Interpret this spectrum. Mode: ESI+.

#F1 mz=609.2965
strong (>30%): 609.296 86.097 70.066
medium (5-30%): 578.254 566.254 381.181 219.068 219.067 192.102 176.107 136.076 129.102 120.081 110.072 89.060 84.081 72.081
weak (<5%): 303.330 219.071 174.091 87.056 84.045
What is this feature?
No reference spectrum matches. Formula: undetermined. Losses from the precursor: CH5N to 578.254. By mass alone: 136.076 C8H10NO+, 120.081 C8H10N+, 110.072 C5H8N3+, 89.060 C4H9O2+. Often a marker: 136.076 (tyrosine immonium), 120.081 (phenylalanine immonium), 110.072 (histidine immonium); isomers are possible. tR 13.1 min.

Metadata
Organism or sample type: Vipera
MS platform: Q Exactive HF
Preparation in this study: Venom samples analysed native or reduced with TCEP; top-down LC-MS/MS on Q Exactive HF.
Treatment: reduced with TCEP
Material: venom
Project: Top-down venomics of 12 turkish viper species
Keywords: Venom, Top-down proteomics, Top-down venomics
